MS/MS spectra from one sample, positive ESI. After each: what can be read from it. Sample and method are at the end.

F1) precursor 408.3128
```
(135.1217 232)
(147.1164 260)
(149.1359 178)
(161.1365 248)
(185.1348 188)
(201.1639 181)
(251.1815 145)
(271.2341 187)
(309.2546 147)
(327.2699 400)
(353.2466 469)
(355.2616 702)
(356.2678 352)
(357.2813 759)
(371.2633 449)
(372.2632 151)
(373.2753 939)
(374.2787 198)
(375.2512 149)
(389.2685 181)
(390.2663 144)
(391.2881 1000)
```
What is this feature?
Tentative composition C24H42NO4+. This scan alone may not settle the call. Observed at 6.0 min.

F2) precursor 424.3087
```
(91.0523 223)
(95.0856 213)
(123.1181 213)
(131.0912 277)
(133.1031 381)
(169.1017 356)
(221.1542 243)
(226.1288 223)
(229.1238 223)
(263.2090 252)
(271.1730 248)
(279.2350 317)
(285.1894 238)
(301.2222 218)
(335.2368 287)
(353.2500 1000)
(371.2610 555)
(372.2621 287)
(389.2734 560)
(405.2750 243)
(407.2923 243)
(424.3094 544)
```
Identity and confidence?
Tentative composition C24H42NO5+. Class: Steroids and steroid derivatives. Observed at 6.0 min.
Peak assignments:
  424.3094 = C24H42NO5+ (precursor)
  389.2734 = C24H37O4+ loss of H2O + NH3
  371.2610 = C24H35O3+ loss of 2 H2O + NH3
  353.2500 = C24H33O2+ loss of H9NO3
  335.2368 = C24H31O+ loss of H11NO4
  279.2350 = C18H31O2+ loss of C6H11NO3
  229.1238 = C15H17O2+ loss of C9H25NO3
  221.1542 = C14H21O2+
  169.1017 = C13H13+
  133.1031 = C10H13+
  123.1181 = C9H15+
  95.0856 = C7H11+

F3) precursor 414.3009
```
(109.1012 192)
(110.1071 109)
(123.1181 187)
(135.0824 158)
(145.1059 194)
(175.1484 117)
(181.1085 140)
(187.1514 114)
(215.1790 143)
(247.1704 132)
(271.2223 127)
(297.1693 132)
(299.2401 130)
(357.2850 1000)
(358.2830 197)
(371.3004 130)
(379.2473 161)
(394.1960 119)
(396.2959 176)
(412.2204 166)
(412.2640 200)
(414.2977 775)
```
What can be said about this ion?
Tentative composition C26H40NO3+. This ion alone may not settle the call. Observed at 6.0 min.
Peak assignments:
  414.2977 = C26H40NO3+ (precursor)
  396.2959 = C26H38NO2+ loss of H2O
  371.3004 = C25H39O2+ loss of HNCO
  357.2850 = C24H37O2+ loss of C2H3NO
  299.2401 = C21H31O+ loss of C5H9NO2
  247.1704 = C16H23O2+ loss of C10H17NO
  215.1790 = C16H23+ loss of C10H17NO3
  175.1484 = C13H19+
  135.0824 = C9H11O+
  123.1181 = C9H15+
  109.1012 = C8H13+

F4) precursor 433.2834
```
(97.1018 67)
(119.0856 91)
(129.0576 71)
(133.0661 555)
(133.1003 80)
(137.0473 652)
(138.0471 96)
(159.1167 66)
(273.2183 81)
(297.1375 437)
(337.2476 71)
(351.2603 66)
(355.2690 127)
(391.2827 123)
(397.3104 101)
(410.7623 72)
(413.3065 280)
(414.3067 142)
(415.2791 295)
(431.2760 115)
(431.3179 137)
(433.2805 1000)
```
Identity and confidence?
Precursor loses HCl to 397.3104. Fragments with one fitting formula: 97.1018 C7H13+. Observed at 6.0 min.

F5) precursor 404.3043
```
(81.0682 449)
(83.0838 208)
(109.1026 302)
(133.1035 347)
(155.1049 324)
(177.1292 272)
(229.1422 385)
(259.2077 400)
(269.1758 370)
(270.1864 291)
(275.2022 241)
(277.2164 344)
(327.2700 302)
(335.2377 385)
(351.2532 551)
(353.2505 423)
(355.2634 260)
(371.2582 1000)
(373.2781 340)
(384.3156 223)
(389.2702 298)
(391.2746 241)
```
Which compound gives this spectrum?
Fragments with one fitting formula: 109.1026 C8H13+. Observed at 6.0 min.

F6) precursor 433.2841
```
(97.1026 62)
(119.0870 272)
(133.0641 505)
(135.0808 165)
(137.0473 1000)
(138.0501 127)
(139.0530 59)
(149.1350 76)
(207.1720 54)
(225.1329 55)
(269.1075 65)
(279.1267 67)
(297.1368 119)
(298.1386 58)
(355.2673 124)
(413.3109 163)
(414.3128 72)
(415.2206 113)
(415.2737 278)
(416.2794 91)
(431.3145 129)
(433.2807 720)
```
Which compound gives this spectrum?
Precursor loses H2O to 415.2737. Fragments with one fitting formula: 149.1350 C11H17+, 97.1026 C7H13+. Observed at 6.1 min.

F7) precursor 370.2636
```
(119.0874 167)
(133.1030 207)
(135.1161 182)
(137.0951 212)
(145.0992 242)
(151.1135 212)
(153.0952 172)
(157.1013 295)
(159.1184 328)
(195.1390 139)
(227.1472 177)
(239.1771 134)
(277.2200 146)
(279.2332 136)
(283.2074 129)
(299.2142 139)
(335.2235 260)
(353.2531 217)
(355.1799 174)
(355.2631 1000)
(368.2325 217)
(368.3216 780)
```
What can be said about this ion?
Tentative composition C20H36NO5+. This scan alone may not settle the call. Observed at 6.1 min.

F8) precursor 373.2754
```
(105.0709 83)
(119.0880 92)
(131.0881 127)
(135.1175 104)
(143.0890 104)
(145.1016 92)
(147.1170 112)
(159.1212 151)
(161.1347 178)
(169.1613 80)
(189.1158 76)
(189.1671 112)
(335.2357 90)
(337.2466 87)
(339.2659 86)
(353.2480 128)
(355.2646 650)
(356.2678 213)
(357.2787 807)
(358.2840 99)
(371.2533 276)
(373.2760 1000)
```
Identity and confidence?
The ion is C24H37O3+. Observed at 6.1 min.

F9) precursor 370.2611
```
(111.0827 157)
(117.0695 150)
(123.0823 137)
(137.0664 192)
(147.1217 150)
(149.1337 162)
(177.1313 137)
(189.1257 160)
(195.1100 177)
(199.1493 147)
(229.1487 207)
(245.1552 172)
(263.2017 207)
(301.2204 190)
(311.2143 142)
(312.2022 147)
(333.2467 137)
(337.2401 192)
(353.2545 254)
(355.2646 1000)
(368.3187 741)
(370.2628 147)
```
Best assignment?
Tentative composition C20H36NO5+. Some main peaks are unassigned, so the spectrum may be mixed. Observed at 6.1 min.

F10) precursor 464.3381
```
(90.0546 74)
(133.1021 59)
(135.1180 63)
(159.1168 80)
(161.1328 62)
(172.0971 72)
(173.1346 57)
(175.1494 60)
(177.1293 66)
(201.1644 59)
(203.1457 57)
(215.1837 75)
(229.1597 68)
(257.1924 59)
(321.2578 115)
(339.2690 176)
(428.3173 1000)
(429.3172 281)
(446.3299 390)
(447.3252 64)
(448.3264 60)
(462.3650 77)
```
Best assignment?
Likely Ala-DCA, CC(NC(=O)CCC(C)C1CCC2C3CCC4CC(O)CCC4(C)C3CC(O)C12C)C(=O)O or a close isomer (C27H45NO5, [M+H]+). Observed at 6.1 min.
Structure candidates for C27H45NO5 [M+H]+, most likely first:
  0.16 Ala-DCA, CC(NC(=O)CCC(C)C1CCC2C3CCC4CC(O)CCC4(C)C3CC(O)C12C)C(=O)O
  0.10 CC(CCC(=O)N(C)CC(=O)O)C1CCC2C3CCC4CC(O)CCC4(C)C3CC(O)C12C
  0.74 none of these
Peak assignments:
  446.3299 = C27H44NO4+ loss of H2O
  428.3173 = C27H42NO3+ loss of 2 H2O
  339.2690 = C24H35O+ loss of C3H11NO4
  321.2578 = C24H33+ loss of C3H13NO5
  257.1924 = C18H25O+
  229.1597 = C16H21O+
  203.1457 = C14H19O+
  201.1644 = C15H21+
  177.1293 = C12H17O+
  175.1494 = C13H19+
  173.1346 = C13H17+
  172.0971 = C8H14NO3+
  161.1328 = C12H17+
  159.1168 = C12H15+
  135.1180 = C10H15+
  133.1021 = C10H13+
  90.0546 = C3H8NO2+

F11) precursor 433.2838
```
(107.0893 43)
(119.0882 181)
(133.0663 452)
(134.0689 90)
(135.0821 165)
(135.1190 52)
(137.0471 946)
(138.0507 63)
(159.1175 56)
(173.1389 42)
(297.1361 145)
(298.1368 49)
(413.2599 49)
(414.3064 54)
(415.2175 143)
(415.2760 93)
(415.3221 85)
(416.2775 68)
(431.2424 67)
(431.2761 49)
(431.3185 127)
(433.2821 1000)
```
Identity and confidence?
Fragments with one fitting formula: 135.1190 C10H15+. Tentative formulas, best first: C23H37N4O4+ 0.09. Observed at 6.1 min.

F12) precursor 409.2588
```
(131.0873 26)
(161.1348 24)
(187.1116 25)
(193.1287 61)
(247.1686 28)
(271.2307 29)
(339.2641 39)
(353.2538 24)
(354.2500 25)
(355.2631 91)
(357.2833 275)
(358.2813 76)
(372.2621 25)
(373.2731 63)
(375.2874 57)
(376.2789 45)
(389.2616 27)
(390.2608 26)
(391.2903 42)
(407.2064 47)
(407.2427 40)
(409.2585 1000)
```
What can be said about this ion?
Tentative composition C23H37O6+. This ion alone may not settle the call. Observed at 6.1 min.

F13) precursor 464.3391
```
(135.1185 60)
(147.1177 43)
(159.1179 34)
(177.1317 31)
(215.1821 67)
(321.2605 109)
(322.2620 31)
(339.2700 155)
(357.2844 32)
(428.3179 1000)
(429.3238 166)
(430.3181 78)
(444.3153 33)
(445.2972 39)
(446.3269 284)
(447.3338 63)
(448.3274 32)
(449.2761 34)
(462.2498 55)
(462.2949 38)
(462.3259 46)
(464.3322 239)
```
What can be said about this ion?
The ion is C27H46NO5+. Class: Steroids and steroid derivatives. This scan alone may not settle the call. Observed at 6.1 min.
Peak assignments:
  446.3269 = C27H44NO4+ loss of H2O
  428.3179 = C27H42NO3+ loss of 2 H2O
  339.2700 = C24H35O+ loss of C3H11NO4
  321.2605 = C24H33+ loss of C3H13NO5
  215.1821 = C16H23+
  147.1177 = C11H15+
  135.1185 = C10H15+

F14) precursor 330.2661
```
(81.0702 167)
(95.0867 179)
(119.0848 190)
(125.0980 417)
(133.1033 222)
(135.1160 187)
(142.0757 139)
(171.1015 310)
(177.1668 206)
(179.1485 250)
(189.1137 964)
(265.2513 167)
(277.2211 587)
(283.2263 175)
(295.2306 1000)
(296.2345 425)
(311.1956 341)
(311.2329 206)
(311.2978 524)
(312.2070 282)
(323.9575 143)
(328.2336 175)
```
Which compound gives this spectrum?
Tentative composition C18H36NO4+. Observed at 6.2 min.

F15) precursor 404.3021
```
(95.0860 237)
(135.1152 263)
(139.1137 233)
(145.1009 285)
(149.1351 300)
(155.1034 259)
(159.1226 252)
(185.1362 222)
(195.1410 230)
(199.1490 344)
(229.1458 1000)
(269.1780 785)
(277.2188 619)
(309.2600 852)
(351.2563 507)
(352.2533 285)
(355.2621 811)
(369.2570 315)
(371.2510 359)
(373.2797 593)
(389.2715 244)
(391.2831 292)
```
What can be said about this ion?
Fragments with one fitting formula: 149.1351 C11H17+. Observed at 6.2 min.

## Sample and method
Organism or sample type: Mus musculus
Acquired on: maXis
Preparation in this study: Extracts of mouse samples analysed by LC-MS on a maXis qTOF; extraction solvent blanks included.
Sample: genotype: Cd8a knockout; model: MUP-uPA
Dataset: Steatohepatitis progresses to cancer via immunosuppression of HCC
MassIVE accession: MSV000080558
